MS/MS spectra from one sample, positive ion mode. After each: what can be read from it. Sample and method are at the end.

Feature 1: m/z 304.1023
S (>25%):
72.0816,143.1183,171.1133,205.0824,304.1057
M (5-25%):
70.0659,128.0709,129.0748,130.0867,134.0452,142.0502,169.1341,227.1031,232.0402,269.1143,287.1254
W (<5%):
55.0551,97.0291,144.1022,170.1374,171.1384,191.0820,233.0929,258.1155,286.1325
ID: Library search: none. Formula: undetermined. Losses from the precursor: C6H10O5 to 142.0502. Low-mass fragments fit 142.0502 C6H8NO3+, 130.0867 C6H12NO2+, 128.0709 C6H10NO2+, 72.0816 C4H10N+, 70.0659 C4H8N+. RT 3.2 min.

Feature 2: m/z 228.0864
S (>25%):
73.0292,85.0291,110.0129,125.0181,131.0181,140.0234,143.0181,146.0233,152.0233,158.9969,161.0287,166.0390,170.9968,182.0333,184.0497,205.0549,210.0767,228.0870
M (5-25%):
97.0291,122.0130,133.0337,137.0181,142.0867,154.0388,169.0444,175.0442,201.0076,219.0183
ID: C10H14NO5+; most likely C10H13NO5 as [M+H]+. No structure assigned. Much of the strong signal is not assigned to this ion. RT 3.2 min.

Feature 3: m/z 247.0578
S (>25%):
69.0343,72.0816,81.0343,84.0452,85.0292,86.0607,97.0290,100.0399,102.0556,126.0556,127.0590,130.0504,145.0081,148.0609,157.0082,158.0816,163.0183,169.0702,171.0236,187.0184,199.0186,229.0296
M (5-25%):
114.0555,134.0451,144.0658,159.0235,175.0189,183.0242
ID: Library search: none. Formula: undetermined. Low-mass fragments fit 158.0816 C7H12NO3+, 148.0609 C5H10NO4+, 144.0658 C6H10NO3+, 130.0504 C5H8NO3+, 126.0556 C6H8NO2+, 114.0555 C5H8NO2+, 102.0556 C4H8NO2+, 100.0399 C4H6NO2+, 97.0290 C5H5O2+, 86.0607 C4H8NO+, 85.0292 C4H5O2+, 84.0452 C4H6NO+, 81.0343 C5H5O+, 69.0343 C4H5O+. RT 3.2 min.

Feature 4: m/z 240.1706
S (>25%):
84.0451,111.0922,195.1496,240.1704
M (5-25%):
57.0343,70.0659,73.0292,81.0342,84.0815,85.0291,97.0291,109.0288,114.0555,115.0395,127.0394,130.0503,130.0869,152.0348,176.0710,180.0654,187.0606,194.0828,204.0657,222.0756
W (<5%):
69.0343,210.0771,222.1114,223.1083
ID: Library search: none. Candidate ion formulas, none certain: C12H22N3O2+ (score 0.30, explains 61%). Losses from the precursor: CH3NO to 195.1496. Low-mass fragments fit 130.0869 C6H12NO2+, 114.0555 C5H8NO2+, 111.0922 C6H11N2+, 109.0288 C6H5O2+, 97.0291 C5H5O2+, 85.0291 C4H5O2+, 84.0815 C5H10N+, 84.0451 C4H6NO+, 81.0342 C5H5O+, 73.0292 C3H5O2+, 70.0659 C4H8N+, 69.0343 C4H5O+, 57.0343 C3H5O+. RT 3.2 min.

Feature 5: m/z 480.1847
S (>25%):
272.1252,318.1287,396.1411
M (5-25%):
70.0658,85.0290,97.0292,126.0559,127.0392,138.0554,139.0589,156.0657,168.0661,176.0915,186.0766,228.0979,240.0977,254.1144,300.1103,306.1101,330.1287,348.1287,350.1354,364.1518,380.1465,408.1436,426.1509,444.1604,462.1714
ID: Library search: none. Formula: undetermined. Low-mass fragments fit 168.0661 C8H10NO3+, 138.0554 C7H8NO2+, 127.0392 C6H7O3+, 126.0559 C6H8NO2+, 97.0292 C5H5O2+, 85.0290 C4H5O2+, 70.0658 C4H8N+. RT 3.2 min.

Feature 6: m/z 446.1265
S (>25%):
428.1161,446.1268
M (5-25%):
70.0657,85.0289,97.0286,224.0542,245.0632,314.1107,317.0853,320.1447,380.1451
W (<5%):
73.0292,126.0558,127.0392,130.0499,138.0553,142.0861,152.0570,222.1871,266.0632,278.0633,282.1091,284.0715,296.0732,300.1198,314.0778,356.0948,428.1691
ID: Ion formula probably C16H25NNaO12+. Another ion of the same compound would help confirm this. RT 3.2 min.

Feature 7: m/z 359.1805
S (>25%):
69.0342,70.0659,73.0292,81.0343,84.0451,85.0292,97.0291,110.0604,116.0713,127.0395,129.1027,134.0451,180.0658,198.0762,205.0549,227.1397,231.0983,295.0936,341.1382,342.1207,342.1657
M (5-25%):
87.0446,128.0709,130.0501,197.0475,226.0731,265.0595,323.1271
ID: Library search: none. Formula: undetermined. Losses from the precursor: C5H8O4 to 227.1397. Low-mass fragments fit 130.0501 C5H8NO3+, 129.1027 C6H13N2O+, 128.0709 C6H10NO2+, 127.0395 C6H7O3+, 116.0713 C5H10NO2+, 110.0604 C6H8NO+, 97.0291 C5H5O2+, 87.0446 C4H7O2+, 85.0292 C4H5O2+, 84.0451 C4H6NO+, 81.0343 C5H5O+, 73.0292 C3H5O2+, 70.0659 C4H8N+, 69.0342 C4H5O+. RT 3.2 min.

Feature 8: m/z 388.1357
S (>25%):
112.0512 [C4H6N3O+],256.0938 [C10H14N3O5+ loss of C5H8O4]
M (5-25%):
70.0660 [C4H8N+],73.0290 [C3H5O2+],81.0342 [C5H5O+],84.0451 [C4H6NO+],84.0812 [C5H10N+],85.0292 [C4H5O2+],97.0291 [C5H5O2+],127.0393 [C6H7O3+],129.1028 [C6H13N2O+],130.0502 [C5H8NO3+],145.0500 [C6H9O4+],208.0605 [C10H10NO4+ loss of C5H12N2O5],209.1298 [C11H17N2O2+ loss of C4H5NO7],214.1075 [C10H16NO4+ loss of C5H6N2O5],226.0699,226.1558 [C11H20N3O2+ loss of C4H2O7],259.0402,304.1663,316.1668,334.1774,342.1682,370.1559,370.1971
W (<5%):
142.0503 [C6H8NO3+],179.1181 [C10H15N2O+],241.1383
ID: C15H22N3O9+; most likely C15H21N3O9 as [M+H]+. No structure assigned. (p = 0.82). RT 3.2 min.

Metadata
Source given for the study: cereal vinegar sediment (food)
Mass spectrometer: Q Exactive HF-X
Method: positive mode, HSS T3, Q Exactive HF-X
Extract: 80% methanol
Material: cereal vinegar sediment
Dataset: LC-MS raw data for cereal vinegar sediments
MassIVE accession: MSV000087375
